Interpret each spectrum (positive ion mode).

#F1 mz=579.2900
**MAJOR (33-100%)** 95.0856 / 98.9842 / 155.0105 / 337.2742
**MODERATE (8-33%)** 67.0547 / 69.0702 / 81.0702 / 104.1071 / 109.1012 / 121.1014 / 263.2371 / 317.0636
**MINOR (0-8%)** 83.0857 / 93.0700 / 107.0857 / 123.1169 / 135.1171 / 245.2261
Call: Best ion formula, uncertain: C27H48O11P+. Retention time: 5.8 min.
Annotated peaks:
337.2742 C21H37O3+
317.0636 C9H18O10P+
263.2371 C18H31O+
245.2261 C18H29+
155.0105 C3H8O5P+
123.1169 C9H15+
121.1014 C9H13+
109.1012 C8H13+
107.0857 C8H11+
98.9842 H4O4P+
95.0856 C7H11+
93.0700 C7H9+
83.0857 C6H11+
81.0702 C6H9+
69.0702 C5H9+
67.0547 C5H7+

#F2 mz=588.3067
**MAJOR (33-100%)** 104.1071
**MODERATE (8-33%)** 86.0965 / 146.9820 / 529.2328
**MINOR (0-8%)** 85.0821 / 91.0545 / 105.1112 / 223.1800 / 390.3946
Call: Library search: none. No confident formula. Neutral losses: C3H9N to 529.2328. Low-mass fragments fit 104.1071 C5H14NO+, 86.0965 C5H12N+. Retention time: 5.9 min.

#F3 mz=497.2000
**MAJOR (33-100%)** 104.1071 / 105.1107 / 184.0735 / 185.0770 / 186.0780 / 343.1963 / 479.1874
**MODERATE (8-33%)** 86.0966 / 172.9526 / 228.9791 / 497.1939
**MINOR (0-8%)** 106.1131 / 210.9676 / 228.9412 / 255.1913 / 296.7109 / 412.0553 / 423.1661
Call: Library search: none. No confident formula. Low-mass fragments fit 104.1071 C5H14NO+, 86.0966 C5H12N+. Retention time: 5.9 min.

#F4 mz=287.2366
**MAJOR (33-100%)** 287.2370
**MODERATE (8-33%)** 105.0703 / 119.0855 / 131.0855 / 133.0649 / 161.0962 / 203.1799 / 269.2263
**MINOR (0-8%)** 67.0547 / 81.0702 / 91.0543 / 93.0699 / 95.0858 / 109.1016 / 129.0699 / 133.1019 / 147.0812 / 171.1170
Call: A weak lead: FA 20:4, C20H32O2, [M+H-H2O]+. Retention time: 5.9 min.
Annotated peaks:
287.2370 C20H31O+ precursor
269.2263 C20H29+ (loss of H2O)
203.1799 C15H23+ (loss of C5H8O)
171.1170 C13H15+
161.0962 C11H13O+
147.0812 C10H11O+
133.1019 C10H13+
133.0649 C9H9O+
131.0855 C10H11+
129.0699 C10H9+
119.0855 C9H11+
109.1016 C8H13+
105.0703 C8H9+
95.0858 C7H11+
93.0699 C7H9+
91.0543 C7H7+
81.0702 C6H9+
67.0547 C5H7+

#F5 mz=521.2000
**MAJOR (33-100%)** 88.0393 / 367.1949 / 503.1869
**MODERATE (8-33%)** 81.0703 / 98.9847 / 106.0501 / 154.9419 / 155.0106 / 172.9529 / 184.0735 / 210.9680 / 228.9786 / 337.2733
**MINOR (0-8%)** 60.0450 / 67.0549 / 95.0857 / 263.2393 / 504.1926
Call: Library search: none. No confident formula. Low-mass fragments fit 106.0501 C3H8NO3+, 95.0857 C7H11+, 88.0393 C3H6NO2+, 81.0703 C6H9+, 67.0549 C5H7+, 60.0450 C2H6NO+. Retention time: 5.9 min.

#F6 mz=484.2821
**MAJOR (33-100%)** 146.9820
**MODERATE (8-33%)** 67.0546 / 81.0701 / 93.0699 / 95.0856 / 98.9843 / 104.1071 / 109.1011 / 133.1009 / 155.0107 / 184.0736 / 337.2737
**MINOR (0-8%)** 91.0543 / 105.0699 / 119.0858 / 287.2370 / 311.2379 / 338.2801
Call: A weak lead: LPE O-18:3, C23H44NO6P, [M+Na]+. This scan alone may not settle the call. Retention time: 5.9 min.
Annotated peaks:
337.2737 C21H37O3+
311.2379 C22H31O+
287.2370 C20H31O+
146.9820 C2H5NaO4P+
133.1009 C10H13+
119.0858 C9H11+
109.1011 C8H13+
105.0699 C8H9+
104.1071 C5H14NO+
95.0856 C7H11+
93.0699 C7H9+
91.0543 C7H7+
81.0701 C6H9+
67.0546 C5H7+

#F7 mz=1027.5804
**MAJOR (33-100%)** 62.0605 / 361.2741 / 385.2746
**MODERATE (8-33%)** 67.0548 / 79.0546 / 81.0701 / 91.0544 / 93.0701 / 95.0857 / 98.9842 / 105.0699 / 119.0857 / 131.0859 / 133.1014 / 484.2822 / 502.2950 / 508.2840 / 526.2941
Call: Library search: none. No confident formula. Low-mass fragments fit 133.1014 C10H13+, 131.0859 C10H11+, 119.0857 C9H11+, 105.0699 C8H9+, 95.0857 C7H11+, 93.0701 C7H9+, 91.0544 C7H7+, 81.0701 C6H9+, 79.0546 C6H7+, 67.0548 C5H7+, 62.0605 C2H8NO+. Retention time: 5.9 min.

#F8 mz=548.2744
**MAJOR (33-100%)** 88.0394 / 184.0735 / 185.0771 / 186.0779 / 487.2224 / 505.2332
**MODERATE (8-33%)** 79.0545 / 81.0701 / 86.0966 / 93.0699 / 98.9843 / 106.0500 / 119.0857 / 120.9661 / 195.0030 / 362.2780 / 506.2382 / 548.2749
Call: Best ion formula, uncertain: C27H44NNaO7P+. Retention time: 6.0 min.
Annotated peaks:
548.2749 C27H44NNaO7P+ precursor
505.2332 C25H39NaO7P+ (loss of C2H5N)
487.2224 C25H37NaO6P+ (loss of C2H7NO)
195.0030 C3H9NaO6P+
119.0857 C9H11+
106.0500 C3H8NO3+
93.0699 C7H9+
88.0394 C3H6NO2+
86.0966 C5H12N+
81.0701 C6H9+
79.0545 C6H7+

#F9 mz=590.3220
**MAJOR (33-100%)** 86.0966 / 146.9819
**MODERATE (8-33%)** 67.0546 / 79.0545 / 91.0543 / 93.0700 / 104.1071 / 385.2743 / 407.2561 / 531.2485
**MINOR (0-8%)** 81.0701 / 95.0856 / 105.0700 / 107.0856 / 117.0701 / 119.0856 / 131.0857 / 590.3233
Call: A weak lead: LPC 22:6, C30H50NO7P, [M+Na]+. Retention time: 6.0 min.
Annotated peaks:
590.3233 C30H50NNaO7P+ precursor
531.2485 C27H41NaO7P+ (loss of C3H9N)
385.2743 C25H37O3+
146.9819 C2H5NaO4P+
131.0857 C10H11+
119.0856 C9H11+
107.0856 C8H11+
105.0700 C8H9+
104.1071 C5H14NO+
95.0856 C7H11+
93.0700 C7H9+
91.0543 C7H7+
86.0966 C5H12N+
81.0701 C6H9+
79.0545 C6H7+
67.0546 C5H7+

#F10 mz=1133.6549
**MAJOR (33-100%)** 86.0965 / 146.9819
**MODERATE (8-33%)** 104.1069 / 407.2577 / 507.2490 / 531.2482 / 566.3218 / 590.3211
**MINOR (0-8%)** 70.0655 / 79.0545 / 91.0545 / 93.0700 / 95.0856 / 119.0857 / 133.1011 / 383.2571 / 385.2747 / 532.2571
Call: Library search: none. No confident formula. Low-mass fragments fit 104.1069 C5H14NO+, 86.0965 C5H12N+. Retention time: 6.0 min.

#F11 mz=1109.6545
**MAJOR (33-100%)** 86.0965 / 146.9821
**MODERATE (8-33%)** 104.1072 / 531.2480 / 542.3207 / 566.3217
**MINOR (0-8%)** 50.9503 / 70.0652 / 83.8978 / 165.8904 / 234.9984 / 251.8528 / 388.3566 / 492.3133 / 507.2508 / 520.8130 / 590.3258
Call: Best ion formula, uncertain: C56H100N2NaO14P2+. Likely class: Glycerophospholipids. Retention time: 6.0 min.
Annotated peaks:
146.9821 C2H5NaO4P+
104.1072 C5H14NO+
86.0965 C5H12N+
70.0652 C4H8N+

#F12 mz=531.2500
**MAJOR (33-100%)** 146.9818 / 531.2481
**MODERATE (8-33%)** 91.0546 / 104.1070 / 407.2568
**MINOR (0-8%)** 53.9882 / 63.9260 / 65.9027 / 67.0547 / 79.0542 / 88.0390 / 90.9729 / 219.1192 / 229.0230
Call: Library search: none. No confident formula. Low-mass fragments fit 104.1070 C5H14NO+, 91.0546 C7H7+, 88.0390 C3H6NO2+, 79.0542 C6H7+, 67.0547 C5H7+. Retention time: 6.0 min.

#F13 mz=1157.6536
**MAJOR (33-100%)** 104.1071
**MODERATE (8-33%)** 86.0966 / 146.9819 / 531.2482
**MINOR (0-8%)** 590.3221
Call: Best ion formula, uncertain: C60H100N2NaO14P2+. Retention time: 6.0 min.
Annotated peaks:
146.9819 C2H5NaO4P+
104.1071 C5H14NO+
86.0966 C5H12N+

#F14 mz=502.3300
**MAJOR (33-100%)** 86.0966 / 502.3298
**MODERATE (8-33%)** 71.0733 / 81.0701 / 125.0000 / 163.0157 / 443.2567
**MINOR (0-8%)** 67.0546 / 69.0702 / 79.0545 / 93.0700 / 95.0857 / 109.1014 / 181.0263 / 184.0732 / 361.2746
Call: Ion C26H49NO6P+, likely [M+H]+ of C26H48NO6P; structure open. Likely class: Glycerophospholipids. Retention time: 6.1 min.
Annotated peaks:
502.3298 C26H49NO6P+ precursor
443.2567 C23H40O6P+ (loss of C3H9N)
184.0732 C5H15NO4P+
181.0263 C5H10O5P+
163.0157 C5H8O4P+
125.0000 C2H6O4P+
95.0857 C7H11+
86.0966 C5H12N+
81.0701 C6H9+
67.0546 C5H7+

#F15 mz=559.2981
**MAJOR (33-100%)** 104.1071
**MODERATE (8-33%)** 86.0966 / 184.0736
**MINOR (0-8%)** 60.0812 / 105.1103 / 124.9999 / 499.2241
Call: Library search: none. No confident formula. Low-mass fragments fit 104.1071 C5H14NO+, 86.0966 C5H12N+. Retention time: 6.1 min.

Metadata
Sample origin: Mus musculus
MS platform: Q Exactive
Preparation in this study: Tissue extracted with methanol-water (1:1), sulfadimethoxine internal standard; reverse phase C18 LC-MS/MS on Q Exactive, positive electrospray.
Sample metadata: extract: methanol-water (1:1); material: liver; method: reverse phase C18, positive ESI, Q Exactive
Project: ABX 3D Mouse Plates 1-16
Tags: 3DMouse
Accession: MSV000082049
